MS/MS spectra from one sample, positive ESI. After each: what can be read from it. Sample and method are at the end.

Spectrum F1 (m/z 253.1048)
strong (>30%): 123.0417 195.0995 [C9H16NaO3+ (C2H2O2 lost)] 253.1048 [C11H18NaO5+ (precursor)]
medium (5-30%): 95.0858 [C7H11+ (C4H7NaO5 lost)] 97.0646 [C6H9O+ (C5H9NaO4 lost)] 109.1011 [C8H13+ (C3H5NaO5 lost)] 115.0752 [C6H11O2+ (C5H7NaO3 lost)] 121.0624 [C6H10NaO+ (C5H8O4 lost)] 121.1011 [C9H13+ (C2H5NaO5 lost)] 123.0806 137.0574 [C6H10NaO2+ (C5H8O3 lost)] 137.0956 [C9H13O+ (C2H5NaO4 lost)] 149.1325 179.0677 [C8H12NaO3+ (C3H6O2 lost)] 181.0832 [C8H14NaO3+ (C3H4O2 lost)] 193.1230 217.1597 235.1703
weak (<5%): 119.0852 [C9H11+ (C2H7NaO5 lost)] 125.0208 [C4H6NaO3+ (C7H12O2 lost)] 153.0908 [C9H13O2+ (C2H5NaO3 lost)] 195.0624 [C8H12NaO4+ (C3H6O lost)]
C11H18NaO5+; most likely C11H18O5 as [M+Na]+. No structure assigned. Retention 270 s.

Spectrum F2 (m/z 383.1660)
strong (>30%): 123.0417 137.0572 [C6H10NaO2+] 253.1051 [C11H18NaO5+ (C6H10O3 lost)]
medium (5-30%): 95.0853 [C7H11+] 109.1010 [C8H13+] 121.0622 [C6H10NaO+] 123.0799 135.0781 [C7H12NaO+] 139.0751 [C8H11O2+] 151.0733 [C7H12NaO2+] 163.0727 [C8H12NaO2+] 164.0808 177.0895 [C9H14NaO2+] 178.0964 179.0682 [C8H12NaO3+] 181.0830 [C8H14NaO3+] 193.0841 [C9H14NaO3+ (C8H14O5 lost)] 195.0993 [C9H16NaO3+ (C8H12O5 lost)] 237.1102 [C11H18NaO4+ (C6H10O4 lost)] 253.1413 [C12H22NaO4+ (C5H6O4 lost)] 295.1513 [C14H24NaO5+ (C3H4O3 lost)] 383.1657 [C17H28NaO8+ (precursor)]
C17H28NaO8+; most likely C17H28O8 as [M+Na]+. No structure assigned. Retention 271 s.

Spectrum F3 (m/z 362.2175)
strong (>30%): 97.0649 [C6H9O+] 99.0441 [C5H7O2+] 101.0598 [C5H9O2+] 111.0804 [C7H11O+] 113.0596 [C6H9O2+] 123.0806
medium (5-30%): 79.0545 [C6H7+] 85.0649 [C5H9O+] 90.9767 93.0700 [C7H9+] 95.0492 [C6H7O+] 95.0856 [C7H11+] 99.0805 [C6H11O+] 109.0652 [C7H9O+] 109.1013 [C8H13+] 115.0755 [C6H11O2+] 131.0703 [C6H11O3+] 137.0964 [C9H13O+] 139.0751 [C8H11O2+] 141.0915 [C8H13O2+] 157.0862 [C8H13O3+] 362.2126
C17H32NO7+; most likely C17H28O7 as [M+NH4]+. No structure assigned. Retention 272 s.

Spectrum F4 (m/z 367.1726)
strong (>30%): 123.0416 137.0573 [C6H10NaO2+] 237.1098 [C11H18NaO4+ (C6H10O3 lost)] 367.1722 [C17H28NaO7+ (precursor)]
medium (5-30%): 121.0623 [C6H10NaO+] 125.0207 [C4H6NaO3+] 165.0521 [C7H10NaO3+] 177.0891 [C9H14NaO2+ (C8H14O5 lost)] 179.0676 [C8H12NaO3+ (C9H16O4 lost)] 181.0834 [C8H14NaO3+ (C9H14O4 lost)] 193.0831 [C9H14NaO3+ (C8H14O4 lost)] 195.0994 [C9H16NaO3+ (C8H12O4 lost)] 209.0793 [C9H14NaO4+ (C8H14O3 lost)] 235.1303 [C12H20NaO3+ (C5H8O4 lost)] 279.1559 [C14H24NaO4+ (C3H4O3 lost)] 293.1371 309.1667 [C15H26NaO5+ (C2H2O2 lost)]
weak (<5%): 97.0651 [C6H9O+] 123.0807 163.0733 164.0817 249.1123 [C14H17O4+ (C3H11NaO3 lost)]
C17H28NaO7+; most likely C17H28O7 as [M+Na]+. No structure assigned. Retention 272 s.

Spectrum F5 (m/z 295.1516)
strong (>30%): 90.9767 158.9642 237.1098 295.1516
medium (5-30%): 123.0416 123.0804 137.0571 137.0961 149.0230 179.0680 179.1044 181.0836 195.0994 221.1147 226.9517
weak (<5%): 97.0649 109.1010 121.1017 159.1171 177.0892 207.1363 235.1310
Ion formula probably C14H24NaO5+. Retention 273 s.

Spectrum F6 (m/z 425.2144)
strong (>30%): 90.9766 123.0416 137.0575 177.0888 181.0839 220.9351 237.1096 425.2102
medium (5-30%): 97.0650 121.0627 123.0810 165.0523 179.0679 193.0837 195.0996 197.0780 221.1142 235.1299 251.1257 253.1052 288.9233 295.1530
Formula candidates: C20H34NaO8+ (83% of fragment height). Retention 273 s.

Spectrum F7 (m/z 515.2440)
strong (>30%): 123.0416 137.0573 [C6H10NaO2+] 237.1096 [C11H18NaO4+]
medium (5-30%): 121.0622 [C6H10NaO+] 123.0802 165.0528 [C7H10NaO3+] 179.0679 [C8H12NaO3+] 181.0839 [C8H14NaO3+] 193.0834 [C9H14NaO3+] 195.0990 [C9H16NaO3+] 197.0784 [C8H14NaO4+] 211.0931 [C9H16NaO4+] 224.8333 251.1245 [C12H20NaO4+] 253.1027 [C20H13+] 311.1475 325.1613 [C15H26NaO6+ (C8H14O5 lost)] 385.1819 [C17H30NaO8+ (C6H10O3 lost)] 515.2486 [C23H40NaO11+ (precursor)]
C23H40NaO11+; most likely C23H40O11 as [M+Na]+. No structure assigned. Retention 273 s.

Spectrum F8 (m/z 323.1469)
strong (>30%): 323.1464 [C15H24NaO6+ (precursor)]
medium (5-30%): 123.0417 137.0574 [C6H10NaO2+ (C9H14O4 lost)] 193.0838 [C9H14NaO3+ (C6H10O3 lost)] 235.1304 [C12H20NaO3+ (C3H4O3 lost)] 237.1091 [C11H18NaO4+ (C4H6O2 lost)] 265.1047 [C12H18NaO5+ (C3H6O lost)]
weak (<5%): 95.0854 [C7H11+] 97.0648 [C6H9O+] 123.0797 137.0949 [C7H14NaO+ (C8H10O5 lost)] 177.0891 [C9H14NaO2+ (C6H10O4 lost)] 179.0678 [C8H12NaO3+ (C7H12O3 lost)] 207.1354 [C11H20NaO2+ (C4H4O4 lost)] 209.0782 [C9H14NaO4+ (C6H10O2 lost)] 219.0991 [C11H16NaO3+ (C4H8O3 lost)] 263.1229
C15H24NaO6+; most likely C15H24O6 as [M+Na]+. No structure assigned. Retention 274 s.

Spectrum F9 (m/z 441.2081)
strong (>30%): 123.0417 137.0572 [C6H10NaO2+] 251.1252 [C12H20NaO4+ (C8H14O5 lost)] 311.1472
medium (5-30%): 121.0624 [C6H10NaO+] 123.0804 165.0526 [C7H10NaO3+] 179.0680 [C8H12NaO3+] 181.0833 [C8H14NaO3+] 193.0832 [C9H14NaO3+] 197.0790 [C8H14NaO4+] 237.1098 [C11H18NaO4+]
weak (<5%): 90.9764 164.0810 195.0994 [C9H16NaO3+] 207.0995 235.1298 [C12H20NaO3+] 253.1048 [C11H18NaO5+ (C9H16O4 lost)] 279.1222
C20H34NaO9+; most likely C20H34O9 as [M+Na]+. No structure assigned. This ion alone may not settle the call. Retention 275 s.

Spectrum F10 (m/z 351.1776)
strong (>30%): 123.0416 293.1358 [C14H22NaO5+ (C3H6O lost)] 351.1778 [C17H28NaO6+ (precursor)]
medium (5-30%): 123.0805 137.0570 [C6H10NaO2+] 177.0884 [C9H14NaO2+ (C8H14O4 lost)] 179.0674 [C8H12NaO3+ (C9H16O3 lost)] 235.0938 [C11H16NaO4+ (C6H12O2 lost)] 237.1093 [C11H18NaO4+ (C6H10O2 lost)] 263.1636 277.1417 [C14H22NaO4+ (C3H6O2 lost)] 291.1566 [C15H24NaO4+ (C2H4O2 lost)]
weak (<5%): 87.9988 90.9765 93.0700 [C7H9+] 97.0646 [C6H9O+] 121.8996 193.0837 [C9H14NaO3+ (C8H14O3 lost)] 219.1002 [C11H16NaO3+ (C6H12O3 lost)] 221.1153 [C11H18NaO3+ (C6H10O3 lost)] 251.1256 [C12H20NaO4+ (C5H8O2 lost)] 263.1268
C17H28NaO6+; most likely C17H28O6 as [M+Na]+. No structure assigned. Retention 275 s.

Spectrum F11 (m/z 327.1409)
strong (>30%): 98.9842
medium (5-30%): 121.0623 [C6H10NaO+] 123.0416 137.0573 [C6H10NaO2+ (C8H14O5 lost)] 174.9922 197.0785 [C8H14NaO4+ (C6H10O3 lost)] 327.1406 [C14H24NaO7+ (precursor)]
weak (<5%): 95.0852 97.0649 [C6H9O+] 123.0806 125.0208 [C4H6NaO3+] 139.0739 179.0678 [C8H12NaO3+ (C6H12O4 lost)] 251.0004 253.1051 [C11H18NaO5+ (C3H6O2 lost)]
C14H24NaO7+; most likely C14H24O7 as [M+Na]+. No structure assigned. A better scan would help confirm this. Retention 275 s.

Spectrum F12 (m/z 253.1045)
strong (>30%): 123.0417 137.0572 [C6H10NaO2+ (C5H8O3 lost)] 179.0680 [C8H12NaO3+ (C3H6O2 lost)] 253.1048 [C11H18NaO5+ (precursor)]
medium (5-30%): 95.0856 [C7H11+ (C4H7NaO5 lost)] 97.0651 [C6H9O+ (C5H9NaO4 lost)] 98.9842 109.1014 [C8H13+ (C3H5NaO5 lost)] 115.0754 [C6H11O2+ (C5H7NaO3 lost)] 121.0628 [C6H10NaO+ (C5H8O4 lost)] 121.1013 [C9H13+ (C2H5NaO5 lost)] 123.0802 125.0208 [C4H6NaO3+ (C7H12O2 lost)] 125.0962 [C8H13O+ (C3H5NaO4 lost)] 135.0802 [C9H11O+ (C2H7NaO4 lost)] 151.1116 [C10H15O+ (CH3NaO4 lost)] 165.0894 [C8H14NaO2+ (C3H4O3 lost)] 175.1106 [C10H16NaO+ (CH2O4 lost)] 195.0633 [C8H12NaO4+ (C3H6O lost)] 195.0998 [C9H16NaO3+ (C2H2O2 lost)] 235.1693
weak (<5%): 217.1592
C11H18NaO5+; most likely C11H18O5 as [M+Na]+. No structure assigned. Retention 276 s.

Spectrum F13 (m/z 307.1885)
strong (>30%): 307.1882 [C16H28NaO4+ (precursor)]
medium (5-30%): 161.1329 [C12H17+ (C4H11NaO4 lost)] 247.1674 [C14H24NaO2+ (C2H4O2 lost)] 249.1100 [C12H18NaO4+ (C4H10 lost)]
weak (<5%): 81.0702 [C6H9+] 85.0650 [C5H9O+] 95.0855 [C7H11+] 97.0646 [C6H9O+] 113.0594 [C6H9O2+ (C10H19NaO2 lost)] 114.0637 123.0415 123.0805 133.1008 [C10H13+ (C6H15NaO4 lost)] 193.0852 206.9982 215.1790 [C16H23+ (H5NaO4 lost)] 219.9880 261.0151
Ion formula probably C16H28NaO4+. Retention 276 s.
Ranked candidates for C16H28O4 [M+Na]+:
Decytospolide B, CCCCCC1OC(CC(=O)CC)CCC1OC(C)=O (9%)
[(Z)-3-acetyloxydodec-5-enyl] acetate, CCCCCCC=CCC(CCOC(C)=O)OC(C)=O (7%)
CC(=O)OC1CC(C2CCCCC2)OC(C(C)(C)C)O1 (3%)
not listed (81%)

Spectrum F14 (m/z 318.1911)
strong (>30%): 95.0855 [C7H11+] 97.0649 [C6H9O+] 99.0441 [C5H7O2+] 101.0599 [C5H9O2+] 113.0598 [C6H9O2+] 123.0806 137.0962 [C9H13O+ (C6H15NO5 lost)] 153.1272 [C10H17O+ (C5H11NO5 lost)] 171.1383 [C10H19O2+ (C5H9NO4 lost)] 283.1909
medium (5-30%): 81.0701 [C6H9+] 109.0649 [C7H9O+] 109.1013 [C8H13+] 111.0441 [C6H7O2+] 111.0803 [C7H11O+] 115.0750 [C6H11O2+] 129.0546 [C6H9O3+ (C9H19NO3 lost)] 135.1168 [C10H15+ (C5H13NO6 lost)] 155.1069 [C9H15O2+ (C6H13NO4 lost)] 169.0856 [C9H13O3+ (C6H15NO3 lost)] 225.1118 [C12H17O4+ (C3H11NO2 lost)] 277.1770
C15H28NO6+; most likely C15H24O6 as [M+NH4]+. No structure assigned. Retention 276 s.

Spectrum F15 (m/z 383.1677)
strong (>30%): 109.1014 [C8H13+] 123.0417 137.0573 [C6H10NaO2+] 253.1053 [C11H18NaO5+ (C6H10O3 lost)]
medium (5-30%): 121.0621 [C6H10NaO+] 123.0804 135.0782 [C7H12NaO+] 151.0733 [C7H12NaO2+] 155.1069 [C9H15O2+] 163.0736 [C8H12NaO2+] 164.0803 173.1177 [C9H17O3+] 179.0676 [C8H12NaO3+] 181.0833 [C8H14NaO3+] 193.0837 [C9H14NaO3+ (C8H14O5 lost)] 195.0997 [C9H16NaO3+ (C8H12O5 lost)] 211.0943 [C9H16NaO4+ (C8H12O4 lost)] 237.1107 [C11H18NaO4+ (C6H10O4 lost)] 251.1265 [C12H20NaO4+ (C5H8O4 lost)] 253.1419 [C12H22NaO4+ (C5H6O4 lost)] 295.1515 [C14H24NaO5+ (C3H4O3 lost)] 383.1636 [C17H28NaO8+ (precursor)]
C17H28NaO8+; most likely C17H28O8 as [M+Na]+. No structure assigned. Retention 277 s.

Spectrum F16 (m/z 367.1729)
strong (>30%): 121.0625 [C6H10NaO+] 123.0417 137.0574 [C6H10NaO2+] 237.1100 [C11H18NaO4+ (C6H10O3 lost)] 367.1729 [C17H28NaO7+ (precursor)]
medium (5-30%): 164.0809 165.0526 [C7H10NaO3+] 179.0679 [C8H12NaO3+ (C9H16O4 lost)] 193.0840 [C9H14NaO3+ (C8H14O4 lost)] 293.1368
weak (<5%): 123.0807 177.0889 181.0832 195.0991
C17H28NaO7+; most likely C17H28O7 as [M+Na]+. No structure assigned. Retention 278 s.

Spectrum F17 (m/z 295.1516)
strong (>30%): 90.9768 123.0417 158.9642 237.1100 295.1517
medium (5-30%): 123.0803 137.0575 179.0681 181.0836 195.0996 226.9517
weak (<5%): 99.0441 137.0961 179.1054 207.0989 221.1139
Ion formula probably C14H24NaO5+. Retention 278 s.

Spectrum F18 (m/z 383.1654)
strong (>30%): 109.1014 [C8H13+] 123.0418 137.0575 [C6H10NaO2+] 253.1052 [C11H18NaO5+ (C6H10O3 lost)]
medium (5-30%): 121.0625 [C6H10NaO+] 123.0804 135.0782 [C7H12NaO+] 151.0736 [C7H12NaO2+] 164.0807 173.1172 [C9H17O3+] 179.0683 [C8H12NaO3+] 179.1063 [C11H15O2+] 180.0544 181.0833 [C8H14NaO3+] 193.0838 [C9H14NaO3+ (C8H14O5 lost)] 195.0998 [C9H16NaO3+ (C8H12O5 lost)] 197.0790 [C8H14NaO4+ (C9H14O4 lost)] 237.1098 [C11H18NaO4+ (C6H10O4 lost)] 253.0829 295.1511 [C14H24NaO5+ (C3H4O3 lost)] 309.1313 [C14H22NaO6+ (C3H6O2 lost)] 383.1660 [C17H28NaO8+ (precursor)]
C17H28NaO8+; most likely C17H28O8 as [M+Na]+. No structure assigned. Retention 279 s.

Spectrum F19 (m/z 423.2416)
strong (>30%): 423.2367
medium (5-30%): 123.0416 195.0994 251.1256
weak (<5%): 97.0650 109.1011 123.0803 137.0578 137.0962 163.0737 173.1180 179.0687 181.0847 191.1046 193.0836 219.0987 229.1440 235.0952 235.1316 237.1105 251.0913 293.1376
Low-mass fragments fit 173.1180 C9H17O3+, 109.1011 C8H13+. Retention 279 s.

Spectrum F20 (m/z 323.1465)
strong (>30%): 323.1466 [C15H24NaO6+ (precursor)]
medium (5-30%): 123.0417 137.0575 [C6H10NaO2+ (C9H14O4 lost)] 177.0883 [C9H14NaO2+ (C6H10O4 lost)] 193.0836 [C9H14NaO3+ (C6H10O3 lost)] 209.0784 [C9H14NaO4+ (C6H10O2 lost)] 235.1306 [C12H20NaO3+ (C3H4O3 lost)] 265.1051 [C12H18NaO5+ (C3H6O lost)]
weak (<5%): 97.0648 [C6H9O+] 99.0441 [C5H7O2+] 115.9467 123.0810 179.1053 [C9H16NaO2+ (C6H8O4 lost)] 219.1006 237.1100 [C11H18NaO4+ (C4H6O2 lost)] 251.1268 277.1406 [C14H22NaO4+ (CH2O2 lost)]
C15H24NaO6+; most likely C15H24O6 as [M+Na]+. No structure assigned. Retention 280 s.

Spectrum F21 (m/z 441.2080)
strong (>30%): 121.0625 [C6H10NaO+] 123.0418 137.0575 [C6H10NaO2+] 237.1097 [C11H18NaO4+] 311.1473
medium (5-30%): 90.9766 164.0808 165.0521 [C7H10NaO3+] 179.0682 [C8H12NaO3+] 181.0835 [C8H14NaO3+] 193.0838 [C9H14NaO3+] 193.1204 [C10H18NaO2+] 195.0986 [C9H16NaO3+] 197.0791 [C8H14NaO4+] 211.0933 [C9H16NaO4+] 221.1145 [C11H18NaO3+] 235.1307 [C12H20NaO3+] 251.1253 [C12H20NaO4+ (C8H14O5 lost)] 253.1055 [C11H18NaO5+ (C9H16O4 lost)] 295.1529 [C14H24NaO5+ (C6H10O4 lost)] 367.1721 [C17H28NaO7+ (C3H6O2 lost)] 423.2359
C20H34NaO9+; most likely C20H34O9 as [M+Na]+. No structure assigned. Retention 280 s.

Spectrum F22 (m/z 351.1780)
strong (>30%): 123.0417 293.1362 [C14H22NaO5+ (C3H6O lost)] 351.1783 [C17H28NaO6+ (precursor)]
medium (5-30%): 123.0809 179.0687 [C8H12NaO3+ (C9H16O3 lost)] 193.0834 [C9H14NaO3+ (C8H14O3 lost)] 233.1145 [C12H18NaO3+ (C5H10O3 lost)] 235.0952 [C11H16NaO4+ (C6H12O2 lost)] 235.1309 [C12H20NaO3+ (C5H8O3 lost)] 237.1101 [C11H18NaO4+ (C6H10O2 lost)] 249.1463 [C13H22NaO3+ (C4H6O3 lost)]
weak (<5%): 95.0856 [C7H11+] 97.0650 [C6H9O+] 114.0140 137.0575 [C6H10NaO2+] 163.0739 [C8H12NaO2+ (C9H16O4 lost)] 221.1154 [C11H18NaO3+ (C6H10O3 lost)] 251.1250 [C12H20NaO4+ (C5H8O2 lost)] 277.1421 277.1753 291.1566 [C15H24NaO4+ (C2H4O2 lost)] 291.1929
C17H28NaO6+; most likely C17H28O6 as [M+Na]+. No structure assigned. Retention 280 s.

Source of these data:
Mass spectrometer: Q Exactive
Sample metadata: run type: blank
Project: Bacterial inhibitory zone exp 20190118
Tags: bacteria
